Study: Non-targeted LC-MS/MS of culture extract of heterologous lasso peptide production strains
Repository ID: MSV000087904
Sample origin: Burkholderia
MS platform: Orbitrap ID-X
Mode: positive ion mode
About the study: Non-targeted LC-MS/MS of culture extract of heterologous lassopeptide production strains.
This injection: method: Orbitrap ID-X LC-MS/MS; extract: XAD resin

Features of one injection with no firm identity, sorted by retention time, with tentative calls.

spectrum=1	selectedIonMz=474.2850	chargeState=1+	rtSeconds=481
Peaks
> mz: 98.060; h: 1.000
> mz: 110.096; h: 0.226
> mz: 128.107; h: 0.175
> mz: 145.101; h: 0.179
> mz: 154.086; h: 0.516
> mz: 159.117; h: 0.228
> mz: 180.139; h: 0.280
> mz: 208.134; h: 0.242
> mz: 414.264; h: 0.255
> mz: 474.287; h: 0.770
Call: [M+H-H2O]+ of C27H41NO7; a weak lead is CC(=O)OC(C)C=CC(=O)NC1CC(C)C(CC=C(C)C=CC2OC(C)CC3(CO3)C2O)OC1C or something close to it.
Structure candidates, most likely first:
- CC(=O)OC(C)C=CC(=O)NC1CC(C)C(CC=C(C)C=CC2OC(C)CC3(CO3)C2O)OC1C as [M+H-H2O]+, p=0.11
- CC(=O)OC(C)C=CC(=O)NC1CC(C)C(CC=C(C)C=CC2CC3(CO3)CC(C)(O)O2)OC1C as [M+H-H2O]+, p=0.04
- CC(=O)OC(C)C=CC(=O)NC1CC(C)C(CC=C(C)C=CC2CC3(C=C(C)O2)CO3)OC1C as [M+H]+ (in silico), p=0.03
- something else, p=0.82
Peak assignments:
- 98.060 C5H8NO+
- 110.096 C7H12N+
- 128.107 C7H14NO+
- 145.101 C11H13+
- 154.086 C8H12NO2+
- 159.117 C12H15+
- 180.139 C11H18NO+
- 208.134 C12H18NO2+
- 414.264 C25H36NO4+ (loss of C2H4O2)
- 474.287 C27H40NO6+ (precursor)

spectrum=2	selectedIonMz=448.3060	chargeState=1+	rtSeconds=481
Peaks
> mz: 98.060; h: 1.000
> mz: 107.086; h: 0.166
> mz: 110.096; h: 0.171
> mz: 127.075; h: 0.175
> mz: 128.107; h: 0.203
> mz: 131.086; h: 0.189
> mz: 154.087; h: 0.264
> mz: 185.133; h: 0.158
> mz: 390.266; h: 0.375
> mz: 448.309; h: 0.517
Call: By mass alone: 154.087 C8H12NO2+, 131.086 C10H11+, 128.107 C7H14NO+, 127.075 C7H11O2+, 110.096 C7H12N+, 107.086 C8H11+, 98.060 C5H8NO+.

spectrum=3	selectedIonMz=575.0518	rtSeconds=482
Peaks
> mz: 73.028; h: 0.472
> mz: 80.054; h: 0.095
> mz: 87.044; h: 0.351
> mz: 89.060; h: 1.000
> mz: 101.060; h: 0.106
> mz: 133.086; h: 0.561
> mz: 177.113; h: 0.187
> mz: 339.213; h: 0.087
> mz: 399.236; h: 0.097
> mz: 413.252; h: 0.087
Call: Formula candidates: C21H19O19+ (71% of fragment height). Assuming C21H19O19+: peaks explained: 101.060 C5H9O2+, 89.060 C4H9O2+, 87.044 C4H7O2+, 73.028 C3H5O2+.

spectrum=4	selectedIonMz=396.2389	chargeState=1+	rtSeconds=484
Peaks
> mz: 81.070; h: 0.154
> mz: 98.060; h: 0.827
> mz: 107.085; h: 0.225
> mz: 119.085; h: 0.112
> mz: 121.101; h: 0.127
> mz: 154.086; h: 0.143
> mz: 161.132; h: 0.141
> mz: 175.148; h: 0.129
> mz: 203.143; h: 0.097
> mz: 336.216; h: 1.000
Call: Best ion formula, uncertain: C21H34NO6+. A better scan would help confirm this.
Peak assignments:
- 81.070 C6H9+
- 98.060 C5H8NO+
- 107.085 C8H11+
- 119.085 C9H11+
- 121.101 C9H13+
- 154.086 C8H12NO2+
- 161.132 C12H17+
- 175.148 C13H19+
- 203.143 C14H19O+ (loss of C7H15NO5)
- 336.216 C19H30NO4+ (loss of C2H4O2)

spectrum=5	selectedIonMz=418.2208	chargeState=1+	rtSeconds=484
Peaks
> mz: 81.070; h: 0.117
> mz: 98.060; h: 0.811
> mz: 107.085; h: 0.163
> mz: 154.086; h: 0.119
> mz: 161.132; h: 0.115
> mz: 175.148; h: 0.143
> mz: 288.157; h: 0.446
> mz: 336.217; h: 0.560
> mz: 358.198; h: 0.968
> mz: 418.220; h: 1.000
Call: Mass differences fit C2H4O2 to 358.198. By mass alone: 161.132 C12H17+, 107.085 C8H11+, 81.070 C6H9+. Formula candidates: C21H33NNaO6+ (100% of fragment height).

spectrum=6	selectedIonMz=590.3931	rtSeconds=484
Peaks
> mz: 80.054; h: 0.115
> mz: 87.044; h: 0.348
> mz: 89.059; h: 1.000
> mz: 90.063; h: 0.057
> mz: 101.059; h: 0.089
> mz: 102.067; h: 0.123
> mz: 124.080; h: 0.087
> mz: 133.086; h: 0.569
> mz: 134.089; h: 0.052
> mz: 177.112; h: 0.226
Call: By mass alone: 89.059 C4H9O2+, 87.044 C4H7O2+. Often a marker: 89.059 (polyethylene glycol unit); isomers are possible. Formula candidates: C30H56NO10+ (80% of fragment height).

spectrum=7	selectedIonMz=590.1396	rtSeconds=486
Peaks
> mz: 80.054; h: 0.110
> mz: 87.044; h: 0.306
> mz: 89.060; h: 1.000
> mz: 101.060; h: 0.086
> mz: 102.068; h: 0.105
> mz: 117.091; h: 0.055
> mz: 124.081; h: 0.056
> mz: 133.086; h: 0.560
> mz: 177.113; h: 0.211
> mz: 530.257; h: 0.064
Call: By mass alone: 117.091 C6H13O2+, 101.060 C5H9O2+, 89.060 C4H9O2+, 87.044 C4H7O2+. Often a marker: 89.060 (polyethylene glycol unit); isomers are possible.

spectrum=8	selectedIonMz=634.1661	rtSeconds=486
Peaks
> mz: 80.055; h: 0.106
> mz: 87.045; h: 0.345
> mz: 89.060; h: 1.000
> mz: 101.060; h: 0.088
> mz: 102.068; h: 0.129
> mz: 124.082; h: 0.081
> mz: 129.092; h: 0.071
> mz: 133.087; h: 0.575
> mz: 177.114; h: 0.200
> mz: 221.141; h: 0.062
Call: By mass alone: 101.060 C5H9O2+, 89.060 C4H9O2+, 87.045 C4H7O2+. Often a marker: 89.060 (polyethylene glycol unit); isomers are possible.

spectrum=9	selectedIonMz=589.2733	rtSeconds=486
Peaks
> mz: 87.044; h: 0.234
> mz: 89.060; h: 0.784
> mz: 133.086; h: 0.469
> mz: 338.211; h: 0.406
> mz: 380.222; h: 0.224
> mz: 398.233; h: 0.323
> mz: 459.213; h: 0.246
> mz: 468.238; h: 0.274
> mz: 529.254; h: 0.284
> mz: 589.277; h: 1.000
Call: Best ion formula, uncertain: C28H42N2NaO10+. Another ion of the same compound would help confirm this.
Peak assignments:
- 87.044 C4H7O2+
- 89.060 C4H9O2+
- 380.222 C24H30NO3+
- 398.233 C24H32NO4+ (loss of C4H10NNaO6)
- 589.277 C28H42N2NaO10+ (precursor)

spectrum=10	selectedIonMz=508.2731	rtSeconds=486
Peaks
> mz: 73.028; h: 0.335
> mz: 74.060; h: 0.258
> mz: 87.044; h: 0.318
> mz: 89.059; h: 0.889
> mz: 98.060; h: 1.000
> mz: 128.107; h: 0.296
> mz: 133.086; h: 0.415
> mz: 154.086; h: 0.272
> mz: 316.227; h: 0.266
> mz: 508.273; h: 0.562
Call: Formula candidates: C27H42NO6S+ (96% of fragment height). Assuming C27H42NO6S+: fragments: 316.227 C20H30NO2+, 154.086 C8H12NO2+, 128.107 C7H14NO+, 98.060 C5H8NO+, 87.044 C4H7O2+, 74.060 C3H8NO+, 73.028 C3H5O2+.

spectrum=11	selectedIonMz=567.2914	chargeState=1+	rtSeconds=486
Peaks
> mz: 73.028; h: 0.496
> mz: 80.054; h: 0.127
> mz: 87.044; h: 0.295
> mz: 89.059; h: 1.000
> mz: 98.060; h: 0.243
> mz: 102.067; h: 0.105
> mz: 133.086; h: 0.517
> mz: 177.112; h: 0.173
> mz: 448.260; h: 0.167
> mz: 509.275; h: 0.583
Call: Best ion formula, uncertain: C28H43N2O10+.
Peak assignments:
- 73.028 C3H5O2+
- 87.044 C4H7O2+
- 89.059 C4H9O2+
- 98.060 C5H8NO+
- 177.112 C8H17O4+
- 509.275 C27H41O9+ (loss of CH2N2O)

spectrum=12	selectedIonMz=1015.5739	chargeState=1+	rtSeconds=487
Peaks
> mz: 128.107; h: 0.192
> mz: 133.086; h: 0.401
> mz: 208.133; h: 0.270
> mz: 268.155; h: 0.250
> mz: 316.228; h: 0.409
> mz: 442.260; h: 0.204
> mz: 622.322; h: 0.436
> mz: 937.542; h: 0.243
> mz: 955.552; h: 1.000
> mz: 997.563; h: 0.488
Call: Mass differences fit H2O to 997.563, C2H4O2 to 955.552.

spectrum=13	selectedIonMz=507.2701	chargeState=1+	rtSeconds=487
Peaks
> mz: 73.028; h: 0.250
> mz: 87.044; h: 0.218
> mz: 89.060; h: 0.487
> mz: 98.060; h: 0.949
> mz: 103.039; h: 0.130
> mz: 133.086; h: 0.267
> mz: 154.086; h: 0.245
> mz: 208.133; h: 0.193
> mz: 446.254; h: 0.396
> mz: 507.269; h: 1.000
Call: By mass alone: 154.086 C8H12NO2+, 103.039 C4H7O3+, 98.060 C5H8NO+, 89.060 C4H9O2+, 87.044 C4H7O2+, 73.028 C3H5O2+. Often a marker: 89.060 (polyethylene glycol unit); isomers are possible. Formula candidates: C26H39N2O8+ (97% of fragment height).

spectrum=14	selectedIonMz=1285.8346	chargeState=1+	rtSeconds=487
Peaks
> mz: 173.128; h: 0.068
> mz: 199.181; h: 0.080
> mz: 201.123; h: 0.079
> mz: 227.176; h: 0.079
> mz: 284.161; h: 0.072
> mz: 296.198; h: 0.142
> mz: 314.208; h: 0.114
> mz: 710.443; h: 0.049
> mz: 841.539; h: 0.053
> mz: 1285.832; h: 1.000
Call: By mass alone: 173.128 C8H17N2O2+.

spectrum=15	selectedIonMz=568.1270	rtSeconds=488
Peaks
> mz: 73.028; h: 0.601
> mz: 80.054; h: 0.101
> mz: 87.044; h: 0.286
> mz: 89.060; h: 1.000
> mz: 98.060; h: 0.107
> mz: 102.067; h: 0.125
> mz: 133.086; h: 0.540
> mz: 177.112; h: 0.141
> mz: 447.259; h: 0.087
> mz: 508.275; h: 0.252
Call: By mass alone: 98.060 C5H8NO+, 89.060 C4H9O2+, 87.044 C4H7O2+, 73.028 C3H5O2+. Often a marker: 89.060 (polyethylene glycol unit); isomers are possible. Formula candidates: C31H22NO10+ (74% of fragment height).

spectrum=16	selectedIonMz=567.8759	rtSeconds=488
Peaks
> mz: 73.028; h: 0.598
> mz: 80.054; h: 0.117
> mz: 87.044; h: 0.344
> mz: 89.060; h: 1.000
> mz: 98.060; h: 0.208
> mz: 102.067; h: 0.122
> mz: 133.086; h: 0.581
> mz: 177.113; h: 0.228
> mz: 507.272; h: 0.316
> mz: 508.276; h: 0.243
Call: By mass alone: 98.060 C5H8NO+, 89.060 C4H9O2+, 87.044 C4H7O2+, 73.028 C3H5O2+. Often a marker: 89.060 (polyethylene glycol unit); isomers are possible.

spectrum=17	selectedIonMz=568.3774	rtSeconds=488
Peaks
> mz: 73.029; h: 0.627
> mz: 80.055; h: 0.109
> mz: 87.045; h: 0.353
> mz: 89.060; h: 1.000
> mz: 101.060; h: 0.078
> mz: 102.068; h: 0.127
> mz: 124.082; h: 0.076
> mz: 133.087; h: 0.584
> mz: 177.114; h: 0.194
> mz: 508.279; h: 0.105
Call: By mass alone: 101.060 C5H9O2+, 89.060 C4H9O2+, 87.045 C4H7O2+, 73.029 C3H5O2+. Often a marker: 89.060 (polyethylene glycol unit); isomers are possible.

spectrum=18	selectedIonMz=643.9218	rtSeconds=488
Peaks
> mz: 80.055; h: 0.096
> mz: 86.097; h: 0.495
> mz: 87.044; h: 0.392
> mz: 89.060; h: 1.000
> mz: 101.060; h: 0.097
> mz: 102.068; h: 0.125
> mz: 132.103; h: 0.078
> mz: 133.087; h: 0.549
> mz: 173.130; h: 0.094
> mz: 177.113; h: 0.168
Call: By mass alone: 101.060 C5H9O2+, 89.060 C4H9O2+, 87.044 C4H7O2+, 86.097 C5H12N+. Often a marker: 89.060 (polyethylene glycol unit), 86.097 (leucine or isoleucine immonium); isomers are possible.

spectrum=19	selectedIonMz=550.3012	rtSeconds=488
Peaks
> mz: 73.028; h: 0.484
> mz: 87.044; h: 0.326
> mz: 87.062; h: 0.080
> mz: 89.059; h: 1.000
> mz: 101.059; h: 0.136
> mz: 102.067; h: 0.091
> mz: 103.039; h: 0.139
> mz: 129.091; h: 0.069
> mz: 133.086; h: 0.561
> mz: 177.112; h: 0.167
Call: The ion is C29H44NO9+. A better scan would help confirm this.
Peak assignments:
- 73.028 C3H5O2+
- 87.044 C4H7O2+
- 89.059 C4H9O2+
- 101.059 C5H9O2+
- 103.039 C4H7O3+
- 129.091 C7H13O2+
- 177.112 C8H17O4+

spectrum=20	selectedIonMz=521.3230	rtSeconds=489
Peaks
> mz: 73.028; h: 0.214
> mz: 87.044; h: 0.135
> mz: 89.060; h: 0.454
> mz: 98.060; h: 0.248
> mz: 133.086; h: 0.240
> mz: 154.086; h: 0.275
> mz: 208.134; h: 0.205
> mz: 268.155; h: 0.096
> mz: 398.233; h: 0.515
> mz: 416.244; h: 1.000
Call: Best ion formula, uncertain: C28H45N2O7+.
Peak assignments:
- 73.028 C3H5O2+
- 87.044 C4H7O2+
- 98.060 C5H8NO+
- 154.086 C8H12NO2+
- 208.134 C12H18NO2+
- 268.155 C14H22NO4+
- 416.244 C24H34NO5+ (loss of C4H11NO2)

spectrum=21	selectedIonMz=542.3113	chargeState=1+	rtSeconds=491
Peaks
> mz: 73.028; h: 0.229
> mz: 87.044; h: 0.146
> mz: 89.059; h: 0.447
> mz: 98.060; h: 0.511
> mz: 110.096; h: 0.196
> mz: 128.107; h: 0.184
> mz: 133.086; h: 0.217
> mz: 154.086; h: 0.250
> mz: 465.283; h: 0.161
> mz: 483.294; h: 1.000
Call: The ion is C31H44NO7+. A better scan would help confirm this.
Peak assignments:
- 73.028 C3H5O2+
- 87.044 C4H7O2+
- 98.060 C5H8NO+
- 110.096 C7H12N+
- 128.107 C7H14NO+
- 154.086 C8H12NO2+
- 465.283 C26H41O7+ (loss of C5H3N)

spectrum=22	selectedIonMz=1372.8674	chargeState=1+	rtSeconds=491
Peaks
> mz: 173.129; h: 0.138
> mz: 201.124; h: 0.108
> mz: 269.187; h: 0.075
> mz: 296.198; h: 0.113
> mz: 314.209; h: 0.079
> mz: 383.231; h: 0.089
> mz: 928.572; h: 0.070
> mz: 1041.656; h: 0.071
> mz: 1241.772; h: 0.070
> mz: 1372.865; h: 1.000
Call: By mass alone: 173.129 C8H17N2O2+.

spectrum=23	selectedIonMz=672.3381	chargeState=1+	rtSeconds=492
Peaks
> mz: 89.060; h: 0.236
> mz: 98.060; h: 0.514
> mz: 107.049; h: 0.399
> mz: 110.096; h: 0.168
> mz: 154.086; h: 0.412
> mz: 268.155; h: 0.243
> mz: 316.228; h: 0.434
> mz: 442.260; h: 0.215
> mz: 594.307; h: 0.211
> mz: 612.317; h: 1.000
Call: Mass differences fit C2H4O2 to 612.317. By mass alone: 154.086 C8H12NO2+, 110.096 C7H12N+, 107.049 C7H7O+, 98.060 C5H8NO+, 89.060 C4H9O2+. Often a marker: 89.060 (polyethylene glycol unit); isomers are possible. Formula candidates: C36H50NO11+ (100% of fragment height).

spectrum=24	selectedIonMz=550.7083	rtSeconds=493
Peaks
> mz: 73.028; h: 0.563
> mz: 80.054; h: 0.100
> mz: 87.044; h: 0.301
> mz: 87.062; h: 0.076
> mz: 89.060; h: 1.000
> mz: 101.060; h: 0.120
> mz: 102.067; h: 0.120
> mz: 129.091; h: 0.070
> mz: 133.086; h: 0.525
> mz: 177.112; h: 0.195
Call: By mass alone: 129.091 C7H13O2+, 101.060 C5H9O2+, 89.060 C4H9O2+, 87.044 C4H7O2+, 73.028 C3H5O2+. Often a marker: 89.060 (polyethylene glycol unit); isomers are possible.

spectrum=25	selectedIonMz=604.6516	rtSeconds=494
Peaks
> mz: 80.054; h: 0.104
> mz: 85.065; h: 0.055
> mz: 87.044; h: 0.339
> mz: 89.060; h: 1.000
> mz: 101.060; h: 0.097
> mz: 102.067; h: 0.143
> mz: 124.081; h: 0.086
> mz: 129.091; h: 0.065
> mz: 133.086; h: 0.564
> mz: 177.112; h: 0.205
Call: By mass alone: 129.091 C7H13O2+, 101.060 C5H9O2+, 89.060 C4H9O2+, 87.044 C4H7O2+. Often a marker: 89.060 (polyethylene glycol unit); isomers are possible.

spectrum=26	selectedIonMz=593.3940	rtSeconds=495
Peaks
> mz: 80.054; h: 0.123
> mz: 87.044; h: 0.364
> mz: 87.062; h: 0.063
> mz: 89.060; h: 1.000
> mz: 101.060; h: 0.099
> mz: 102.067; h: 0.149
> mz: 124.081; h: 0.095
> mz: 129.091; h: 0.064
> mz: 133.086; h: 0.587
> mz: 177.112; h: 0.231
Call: By mass alone: 129.091 C7H13O2+, 101.060 C5H9O2+, 89.060 C4H9O2+, 87.044 C4H7O2+. Often a marker: 89.060 (polyethylene glycol unit); isomers are possible.

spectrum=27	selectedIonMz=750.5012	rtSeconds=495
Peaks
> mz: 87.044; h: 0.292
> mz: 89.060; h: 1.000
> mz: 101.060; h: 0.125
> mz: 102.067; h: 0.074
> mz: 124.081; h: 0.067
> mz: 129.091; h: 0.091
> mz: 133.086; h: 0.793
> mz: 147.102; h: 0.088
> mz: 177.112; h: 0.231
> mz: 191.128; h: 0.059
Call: Formula candidates: C38H72NO13+ (93% of fragment height). Assuming C38H72NO13+: main product ions: 191.128 C9H19O4+, 177.112 C8H17O4+, 147.102 C7H15O3+, 129.091 C7H13O2+, 101.060 C5H9O2+, 89.060 C4H9O2+, 87.044 C4H7O2+.

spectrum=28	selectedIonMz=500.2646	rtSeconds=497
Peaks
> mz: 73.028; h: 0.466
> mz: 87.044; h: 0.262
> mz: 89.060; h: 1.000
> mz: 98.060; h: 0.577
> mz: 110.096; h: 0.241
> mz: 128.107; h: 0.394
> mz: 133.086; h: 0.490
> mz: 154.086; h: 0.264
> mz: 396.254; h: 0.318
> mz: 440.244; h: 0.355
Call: Mass differences fit C2H4O2 to 440.244. Formula candidates: C28H38NO7+ (100% of fragment height). Assuming C28H38NO7+: main product ions: 440.244 C26H34NO5+, 396.254 C25H34NO3+, 154.086 C8H12NO2+, 87.044 C4H7O2+, 73.028 C3H5O2+.

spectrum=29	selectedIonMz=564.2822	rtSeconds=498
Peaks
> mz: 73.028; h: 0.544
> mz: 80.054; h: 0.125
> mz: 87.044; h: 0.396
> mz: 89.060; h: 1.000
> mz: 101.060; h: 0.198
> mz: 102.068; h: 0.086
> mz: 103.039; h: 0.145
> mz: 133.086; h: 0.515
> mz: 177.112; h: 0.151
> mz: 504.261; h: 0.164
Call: Mass differences fit C2H4O2 to 504.261. Formula candidates: C29H42NO10+ (89% of fragment height). Assuming C29H42NO10+: fragment formulas: 504.261 C27H38NO8+, 177.112 C8H17O4+, 103.039 C4H7O3+, 101.060 C5H9O2+, 89.060 C4H9O2+, 87.044 C4H7O2+, 73.028 C3H5O2+.

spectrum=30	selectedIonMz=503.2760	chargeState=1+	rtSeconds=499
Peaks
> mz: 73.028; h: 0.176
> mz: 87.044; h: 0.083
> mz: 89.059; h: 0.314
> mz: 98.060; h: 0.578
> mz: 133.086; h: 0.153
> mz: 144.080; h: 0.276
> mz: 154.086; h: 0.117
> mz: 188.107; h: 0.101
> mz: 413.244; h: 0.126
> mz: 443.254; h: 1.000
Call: Likely formula C27H38N2O7 ([M+H]+, ion C27H39N2O7+).
Structure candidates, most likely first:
- CC(=O)OC(C)C=CC(=O)NC1CC(C)C(CC=C(C)C=CC2OC(CN=O)CC3(CO3)C2O)OC1C as [M+H-H2O]+, p=0.19
- CC(=O)OC(C)C=CC(=O)NC1CC(C)C(CC=C(C)C=CC2OC(C#N)CC3(CO3)C2O)OC1C as [M+H]+ (in silico), p=0.12
- something else, p=0.69
Peak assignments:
- 73.028 C3H5O2+
- 87.044 C4H7O2+
- 98.060 C5H8NO+
- 144.080 C10H10N+
- 154.086 C8H12NO2+
- 188.107 C12H14NO+
- 413.244 C24H33N2O4+ (loss of C3H6O3)
- 443.254 C25H35N2O5+ (loss of C2H4O2)
